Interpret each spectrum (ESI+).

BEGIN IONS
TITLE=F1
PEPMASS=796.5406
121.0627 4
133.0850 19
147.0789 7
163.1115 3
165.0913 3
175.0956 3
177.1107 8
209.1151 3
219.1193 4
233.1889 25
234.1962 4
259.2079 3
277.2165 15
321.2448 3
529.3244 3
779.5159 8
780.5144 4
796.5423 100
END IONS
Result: Ion C40H78NO14+, likely [M+NH4]+ of C40H74O14; structure open. Confidence 0.88. It comes off at 5.3 min.
Assigned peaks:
  796.5423: C40H78NO14+ precursor
  780.5144: C39H74NO14+ loss of CH4
  779.5159: C40H75O14+ loss of NH3
  529.3244: C24H49O12+
  321.2448: C23H31N+•
  277.2165: C18H29O2+
  234.1962: C16H26O+•
  233.1889: C16H25O+
  175.0956: C8H15O4+
  165.0913: C10H13O2+
  163.1115: C11H15O+
  133.0850: C6H13O3+
Structure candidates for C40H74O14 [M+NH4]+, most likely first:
  0.46 Triton X-100.13, CC(C)(C)CC(C)(C)c1ccc(OCCOCCOCCOCCOCCOCCOCCOCCOCCOCCOCCOCCOCCO)cc1
  0.13 CCCCCCCCc1ccc(OCCOCCOCCOCCOCCOCCOCCOCCOCCOCCOCCOCCOCCO)cc1
  0.41 other

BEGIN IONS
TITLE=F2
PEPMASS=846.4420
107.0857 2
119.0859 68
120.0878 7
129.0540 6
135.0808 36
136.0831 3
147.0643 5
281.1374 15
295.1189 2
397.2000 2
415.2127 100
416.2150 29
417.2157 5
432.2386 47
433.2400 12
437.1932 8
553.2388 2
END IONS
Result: Ion formula probably C48H64NO12+. This ion alone may not settle the call. Confidence 0.68. It comes off at 3.9 min.
Assigned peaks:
  437.1932: C26H29O6+
  432.2386: C24H34NO6+
  415.2127: C24H31O6+
  281.1374: C15H21O5+
  147.0643: C6H11O4+
  135.0808: C9H11O+
  129.0540: C6H9O3+
  119.0859: C9H11+

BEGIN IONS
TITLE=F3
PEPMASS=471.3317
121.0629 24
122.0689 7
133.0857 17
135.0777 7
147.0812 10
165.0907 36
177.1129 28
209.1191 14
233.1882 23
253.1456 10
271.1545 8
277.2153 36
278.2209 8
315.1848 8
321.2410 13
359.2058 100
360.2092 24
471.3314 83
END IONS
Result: [M+H]+ of C26H46O7; best candidate, uncertain: CC(C)(C)CC(C)(C)c1ccc(OCCOCCOCCOCCOCCOCCO)cc1. Likely class: Benzene and substituted derivatives. Confidence 0.60. It comes off at 5.5 min.
Assigned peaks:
  471.3314: C26H47O7+ precursor
  359.2058: C18H31O7+
  321.2410: C20H33O3+
  277.2153: C18H29O2+
  271.1545: C14H23O5+
  233.1882: C16H25O+
  165.0907: C10H13O2+
  147.0812: C10H11O+
Structure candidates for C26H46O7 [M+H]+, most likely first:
  0.60 CC(C)(C)CC(C)(C)c1ccc(OCCOCCOCCOCCOCCOCCO)cc1
  0.40 other

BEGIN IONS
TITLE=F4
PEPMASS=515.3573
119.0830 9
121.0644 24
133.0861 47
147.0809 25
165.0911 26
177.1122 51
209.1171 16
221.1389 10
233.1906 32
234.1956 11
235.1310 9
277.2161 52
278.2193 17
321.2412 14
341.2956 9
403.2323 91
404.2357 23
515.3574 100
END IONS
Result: [M+H]+ of C28H50O8; best candidate, uncertain: CC(C)(C)CC(C)(C)c1ccc(OCCOCCOCCOCCOCCOCCOCCO)cc1. Likely class: Benzene and substituted derivatives. Confidence 0.62. It comes off at 5.5 min.
Assigned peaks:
  515.3574: C28H51O8+ precursor
  403.2323: C20H35O8+
  321.2412: C20H33O3+
  277.2161: C18H29O2+
  233.1906: C16H25O+
  209.1171: C12H17O3+
  165.0911: C10H13O2+
  147.0809: C10H11O+
  121.0644: C8H9O+
Structure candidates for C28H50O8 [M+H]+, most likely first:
  0.62 CC(C)(C)CC(C)(C)c1ccc(OCCOCCOCCOCCOCCOCCOCCO)cc1
  0.38 other

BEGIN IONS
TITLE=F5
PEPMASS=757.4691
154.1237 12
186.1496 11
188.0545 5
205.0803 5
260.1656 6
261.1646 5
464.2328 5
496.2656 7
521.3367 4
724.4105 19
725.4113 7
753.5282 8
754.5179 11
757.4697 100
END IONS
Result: Ion formula probably C40H65N6O6S+. It comes off at 5.6 min.

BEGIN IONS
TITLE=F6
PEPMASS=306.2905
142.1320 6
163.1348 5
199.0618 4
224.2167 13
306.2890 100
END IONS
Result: Ion formula probably C19H36N3+. It comes off at 3.9 min.

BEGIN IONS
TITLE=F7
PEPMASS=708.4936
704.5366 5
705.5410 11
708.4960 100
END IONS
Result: Ion formula probably C37H66N5O8+. This ion alone may not settle the call. It comes off at 6.9 min.

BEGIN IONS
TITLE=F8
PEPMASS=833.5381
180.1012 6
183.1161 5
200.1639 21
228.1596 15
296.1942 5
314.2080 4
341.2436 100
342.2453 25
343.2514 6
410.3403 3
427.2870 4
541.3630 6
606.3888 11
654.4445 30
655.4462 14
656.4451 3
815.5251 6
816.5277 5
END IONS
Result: Ion C43H73N6O10+, likely [M+H]+ of C43H72N6O10; structure open. Likely class: Carboxylic acids and derivatives. Confidence 0.87. It comes off at 4.5 min.
Assigned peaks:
  815.5251: C43H71N6O9+ loss of H2O
  606.3888: C31H52N5O7+
  228.1596: C12H22NO3+
  200.1639: C11H22NO2+
  183.1161: C14H15+
  180.1012: C10H14NO2+

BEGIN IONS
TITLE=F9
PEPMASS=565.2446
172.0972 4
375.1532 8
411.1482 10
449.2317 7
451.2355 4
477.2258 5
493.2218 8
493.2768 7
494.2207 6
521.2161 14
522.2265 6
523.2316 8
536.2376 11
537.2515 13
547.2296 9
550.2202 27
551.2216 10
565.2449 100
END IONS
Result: Ion formula probably C33H33N4O5+. Likely class: Tetrapyrroles and derivatives. Confidence 0.63. It comes off at 6.3 min.
Assigned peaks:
  565.2449: C33H33N4O5+ precursor
  550.2202: C32H30N4O5+•
  537.2515: C32H33N4O4+ loss of CO
  523.2316: C31H31N4O4+ loss of C2H2O
  521.2161: C31H29N4O4+ loss of C2H4O
  494.2207: C31H30N2O4+•
  493.2218: C30H29N4O3+ loss of C3H4O2
  411.1482: C26H21NO4+•
  172.0972: C8H14NO3+

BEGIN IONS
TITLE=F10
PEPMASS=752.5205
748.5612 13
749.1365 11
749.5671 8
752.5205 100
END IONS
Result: Ion formula probably C40H76NNaO8P+. This scan alone may not settle the call. It comes off at 6.9 min.

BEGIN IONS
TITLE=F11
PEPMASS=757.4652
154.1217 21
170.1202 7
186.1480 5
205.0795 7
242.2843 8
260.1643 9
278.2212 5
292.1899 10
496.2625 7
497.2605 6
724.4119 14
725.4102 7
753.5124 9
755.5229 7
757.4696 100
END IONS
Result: Ion formula probably C40H65N6O6S+. This scan alone may not settle the call. Confidence 0.69. It comes off at 5.5 min.
Assigned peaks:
  757.4696: C40H65N6O6S+ precursor
  497.2605: C27H37N4O3S+
  496.2625: C28H38N3O3S+
  292.1899: C17H26NO3+
  260.1643: C16H22NO2+
  242.2843: C16H36N+
  205.0795: C11H13N2S+
  186.1480: C10H20NO2+
  154.1217: C9H16NO+
Structure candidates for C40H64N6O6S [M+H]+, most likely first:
  0.09 CCC(C)C(C(CC(=O)N1CCCC1C(OC)C(C)C(=O)NC(Cc1ccccc1)c1nccs1)OC)N(C)C(=O)C(NC(=O)C(C)(C)NC)C(C)C
  0.04 CCC(C)C(C(CC(=O)N1CCCC1C(OC)C(C)C(=O)NC(Cc1ccccc1)c1nccs1)OC)N(C)C(=O)C(NC(=O)C(C)(C)CN)C(C)C
  0.87 other

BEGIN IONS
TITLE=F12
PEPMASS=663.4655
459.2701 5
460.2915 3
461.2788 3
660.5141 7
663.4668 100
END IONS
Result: Composition C33H68NaO11+; not identified further. This ion alone may not settle the call. It comes off at 6.9 min.

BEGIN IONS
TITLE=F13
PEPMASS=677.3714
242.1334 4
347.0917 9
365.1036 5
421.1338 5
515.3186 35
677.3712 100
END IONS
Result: Ion formula probably C31H58NaO14+. It comes off at 4.5 min.
Assigned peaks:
  677.3712: C31H58NaO14+ precursor
  515.3186: C25H48NaO9+
  421.1338: C15H26NaO12+

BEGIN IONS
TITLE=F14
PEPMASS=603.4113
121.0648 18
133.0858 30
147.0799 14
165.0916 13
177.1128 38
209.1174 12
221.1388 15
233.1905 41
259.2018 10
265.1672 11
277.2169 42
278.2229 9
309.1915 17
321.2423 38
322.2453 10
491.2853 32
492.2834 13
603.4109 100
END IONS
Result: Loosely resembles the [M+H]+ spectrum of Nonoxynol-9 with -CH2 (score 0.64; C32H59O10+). It comes off at 5.4 min.

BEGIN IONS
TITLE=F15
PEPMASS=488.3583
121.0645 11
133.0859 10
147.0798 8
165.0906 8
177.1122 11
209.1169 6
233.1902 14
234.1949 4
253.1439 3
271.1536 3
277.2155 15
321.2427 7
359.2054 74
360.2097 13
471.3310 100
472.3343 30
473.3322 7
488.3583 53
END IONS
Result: [M+NH4]+ of C26H46O7, probably CC(C)(C)CC(C)(C)c1ccc(OCCOCCOCCOCCOCCOCCO)cc1. Confidence 0.76. It comes off at 5.5 min.
Assigned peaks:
  488.3583: C26H50NO7+ precursor
  471.3310: C26H47O7+ loss of NH3
  359.2054: C18H31O7+ (*c1ccc(OCCOCCOCCOCCOCCOCCO)cc1)
  233.1902: C16H25O+ (*CCOc1ccc(C(C)(C)CC(C)(C)C)cc1)
  209.1169: C12H17O3+
  165.0906: C10H13O2+
  147.0798: C10H11O+
  121.0645: C8H9O+
Structure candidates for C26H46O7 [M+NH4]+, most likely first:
  0.76 CC(C)(C)CC(C)(C)c1ccc(OCCOCCOCCOCCOCCOCCO)cc1
  0.24 other

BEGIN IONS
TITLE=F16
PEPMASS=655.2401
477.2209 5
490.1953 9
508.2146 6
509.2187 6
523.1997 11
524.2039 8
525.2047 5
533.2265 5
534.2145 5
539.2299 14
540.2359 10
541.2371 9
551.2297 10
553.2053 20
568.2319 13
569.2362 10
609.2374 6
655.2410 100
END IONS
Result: Candidate ion formulas, none certain: C35H35N4O9+ (score 0.09, explains 94%). Losses from the precursor: C3H2O3 to 569.2362, C5H8O4 to 523.1997. It comes off at 5.5 min.

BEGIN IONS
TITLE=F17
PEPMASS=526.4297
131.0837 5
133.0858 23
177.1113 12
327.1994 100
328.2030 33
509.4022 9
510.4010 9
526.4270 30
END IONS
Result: Ion C27H60NO8+, likely [M+NH4]+ of C27H56O8; structure open. Confidence 0.77. It comes off at 7.1 min.
Assigned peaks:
  526.4270: C27H60NO8+ precursor
  510.4010: C26H56NO8+ loss of CH4
  509.4022: C27H57O8+ loss of NH3
  327.1994: C14H31O8+
Structure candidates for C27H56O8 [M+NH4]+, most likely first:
  0.07 CCCCCCCCCCCC(C)OCCOCCOCCOCCOCCOCCOCCO (in silico)
  0.03 CCCCC(CCCC)(CCCC)OCCOCCOCCOCCOCCOCCOCCO
  0.03 CCCCCCC(CCCCCC)OCCOCCOCCOCCOCCOCCOCCO (in silico)
  0.03 CCCCCCCCCCC(CC)OCCOCCOCCOCCOCCOCCOCCO (in silico)
  0.84 other

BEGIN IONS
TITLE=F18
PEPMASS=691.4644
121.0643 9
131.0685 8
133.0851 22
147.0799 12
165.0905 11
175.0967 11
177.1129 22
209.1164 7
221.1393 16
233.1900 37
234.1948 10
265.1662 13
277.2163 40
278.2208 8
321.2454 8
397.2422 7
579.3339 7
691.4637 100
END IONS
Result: Tentatively Octoxynol-11, CC(C)(C)CC(C)(C)c1ccc(OCCOCCOCCOCCOCCOCCOCCOCCOCCOCCOCCO)cc1 or a related isomer (C36H66O12, [M+H]+). Confidence 0.51. It comes off at 5.4 min.
Assigned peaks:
  691.4637: C36H67O12+ precursor
  579.3339: C28H51O12+
  397.2422: C18H37O9+
  277.2163: C18H29O2+
  265.1662: C12H25O6+
  233.1900: C16H25O+
  221.1393: C10H21O5+
  209.1164: C12H17O3+
  177.1129: C8H17O4+
  175.0967: C8H15O4+
  165.0905: C10H13O2+
  147.0799: C10H11O+
  133.0851: C6H13O3+
  121.0643: C8H9O+
Structure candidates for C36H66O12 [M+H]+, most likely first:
  0.34 Octoxynol-11, CC(C)(C)CC(C)(C)c1ccc(OCCOCCOCCOCCOCCOCCOCCOCCOCCOCCOCCO)cc1
  0.11 CCCCCCCCc1ccc(OCCOCCOCCOCCOCCOCCOCCOCCOCCOCCOCCO)cc1
  0.55 other

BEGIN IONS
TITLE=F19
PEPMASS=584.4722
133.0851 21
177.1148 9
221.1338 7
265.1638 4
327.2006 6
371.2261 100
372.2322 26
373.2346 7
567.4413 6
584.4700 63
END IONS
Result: Ion C30H66NO9+, likely [M+NH4]+ of C30H62O9; structure open. This scan alone may not settle the call. Confidence 0.76. It comes off at 7.7 min.
Assigned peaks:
  584.4700: C30H66NO9+ precursor
  371.2261: C16H35O9+
  327.2006: C14H31O8+
  221.1338: C17H17+
  133.0851: C6H13O3+
Structure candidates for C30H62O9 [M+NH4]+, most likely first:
  0.31 CCCCCCCCCCCCCCOCCOCCOCCOCCOCCOCCOCCOCCO
  0.03 CCCCCCCCCCCCC(C)OCCOCCOCCOCCOCCOCCOCCOCCO (in silico)
  0.66 other

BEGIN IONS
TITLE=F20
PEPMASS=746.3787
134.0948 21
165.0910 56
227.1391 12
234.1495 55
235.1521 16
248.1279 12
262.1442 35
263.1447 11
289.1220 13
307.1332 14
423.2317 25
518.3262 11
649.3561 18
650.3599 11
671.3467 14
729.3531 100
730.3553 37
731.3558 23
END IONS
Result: Candidate ion formulas, none certain: C43H53N3NaO7+ (score 0.08, explains 96%). Losses from the precursor: NH3 to 729.3531, C2H5NO2 to 671.3467. It comes off at 3.7 min.

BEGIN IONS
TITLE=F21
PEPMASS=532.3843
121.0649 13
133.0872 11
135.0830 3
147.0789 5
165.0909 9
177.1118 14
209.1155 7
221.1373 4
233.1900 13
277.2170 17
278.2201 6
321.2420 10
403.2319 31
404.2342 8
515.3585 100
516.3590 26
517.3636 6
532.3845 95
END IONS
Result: [M+NH4]+ of C28H50O8, probably CC(C)(C)CC(C)(C)c1ccc(OCCOCCOCCOCCOCCOCCOCCO)cc1. Likely class: Benzene and substituted derivatives. Confidence 0.75. It comes off at 5.5 min.
Assigned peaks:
  532.3845: C28H54NO8+ precursor
  515.3585: C28H51O8+ loss of NH3
  403.2319: C20H35O8+ (*c1ccc(OCCOCCOCCOCCOCCOCCOCCO)cc1)
  277.2170: C18H29O2+ (*CCOCCOc1ccc(C(C)(C)CC(C)(C)C)cc1)
  233.1900: C16H25O+ (*CCOc1ccc(C(C)(C)CC(C)(C)C)cc1)
  165.0909: C10H13O2+
  121.0649: C8H9O+
Structure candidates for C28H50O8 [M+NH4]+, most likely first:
  0.75 CC(C)(C)CC(C)(C)c1ccc(OCCOCCOCCOCCOCCOCCOCCO)cc1
  0.04 CCCCCC(C)(C)c1ccc(OCCOCCOCCOCCOCCOCCOCCO)cc1
  0.21 other

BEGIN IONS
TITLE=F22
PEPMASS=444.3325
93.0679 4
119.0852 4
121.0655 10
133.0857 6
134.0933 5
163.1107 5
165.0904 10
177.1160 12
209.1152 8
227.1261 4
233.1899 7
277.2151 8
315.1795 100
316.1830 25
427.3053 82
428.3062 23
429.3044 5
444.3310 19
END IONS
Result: [M+NH4]+ of C24H42O6, probably CC(C)(C)CC(C)(C)c1ccc(OCCOCCOCCOCCOCCO)cc1. Likely class: Benzene and substituted derivatives. Confidence 0.74. It comes off at 5.6 min.
Assigned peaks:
  444.3310: C24H46NO6+ precursor
  427.3053: C24H43O6+ loss of NH3
  315.1795: C16H27O6+ (*c1ccc(OCCOCCOCCOCCOCCO)cc1)
  233.1899: C16H25O+ (*CCOc1ccc(C(C)(C)CC(C)(C)C)cc1)
  165.0904: C10H13O2+
  163.1107: C11H15O+
  121.0655: C8H9O+
  119.0852: C9H11+
Structure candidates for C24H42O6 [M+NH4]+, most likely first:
  0.74 CC(C)(C)CC(C)(C)c1ccc(OCCOCCOCCOCCOCCO)cc1
  0.05 CCCCCC(C)(C)c1ccc(OCCOCCOCCOCCOCCO)cc1
  0.21 other

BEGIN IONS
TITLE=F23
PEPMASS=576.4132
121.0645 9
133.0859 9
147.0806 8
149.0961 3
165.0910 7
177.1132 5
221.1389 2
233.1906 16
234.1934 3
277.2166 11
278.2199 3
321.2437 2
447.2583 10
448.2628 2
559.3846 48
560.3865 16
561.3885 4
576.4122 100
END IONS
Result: [M+NH4]+ of C30H54O9, probably Anapoe-X-114, CC(C)(C)CC(C)(C)c1ccc(OCCOCCOCCOCCOCCOCCOCCOCCO)cc1. Likely class: Benzene and substituted derivatives. Confidence 0.74. It comes off at 5.5 min.
Assigned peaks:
  576.4122: C30H58NO9+ precursor
  559.3846: C30H55O9+ loss of NH3
  447.2583: C22H39O9+ (*c1ccc(OCCOCCOCCOCCOCCOCCOCCOCCO)cc1)
  277.2166: C18H29O2+ (*CCOCCOc1ccc(C(C)(C)CC(C)(C)C)cc1)
  233.1906: C16H25O+ (*CCOc1ccc(C(C)(C)CC(C)(C)C)cc1)
  221.1389: C10H21O5+ (*CCOCCOCCOCCOCCO)
  177.1132: C8H17O4+ (*CCOCCOCCOCCO)
  165.0910: C10H13O2+
  149.0961: C10H13O+
  147.0806: C10H11O+
  133.0859: C6H13O3+ (*CCOCCOCCO)
  121.0645: C8H9O+
Structure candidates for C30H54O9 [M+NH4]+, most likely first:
  0.74 Anapoe-X-114, CC(C)(C)CC(C)(C)c1ccc(OCCOCCOCCOCCOCCOCCOCCOCCO)cc1
  0.04 CCCCCCCCc1ccc(OCCOCCOCCOCCOCCOCCOCCOCCO)cc1
  0.22 other

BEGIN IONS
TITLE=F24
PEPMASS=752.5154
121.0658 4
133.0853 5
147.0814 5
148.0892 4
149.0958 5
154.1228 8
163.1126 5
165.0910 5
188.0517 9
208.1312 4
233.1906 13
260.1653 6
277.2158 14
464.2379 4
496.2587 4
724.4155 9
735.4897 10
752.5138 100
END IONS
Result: Ion formula probably C38H74NO13+. This scan alone may not settle the call. Confidence 0.87. It comes off at 5.3 min.
Assigned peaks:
  752.5138: C38H74NO13+ precursor
  735.4897: C38H71O13+ loss of NH3
  277.2158: C18H29O2+
  260.1653: C16H22NO2+
  233.1906: C16H25O+
  165.0910: C10H13O2+
  163.1126: C11H15O+
  154.1228: C9H16NO+
  149.0958: C10H13O+
  148.0892: C10H12O+•
  147.0814: C10H11O+
  133.0853: C6H13O3+
  121.0658: C8H9O+

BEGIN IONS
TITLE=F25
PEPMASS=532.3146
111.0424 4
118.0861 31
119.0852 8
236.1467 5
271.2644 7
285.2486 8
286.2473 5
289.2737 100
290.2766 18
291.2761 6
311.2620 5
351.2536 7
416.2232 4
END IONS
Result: Fragments with one fitting formula: 119.0852 C9H11+, 118.0861 C5H12NO2+. It comes off at 3.9 min.

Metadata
Organism or sample type: Cyanobacteria
Acquired on: maXis
Project: Cyanobacteria Plate 32 33 34
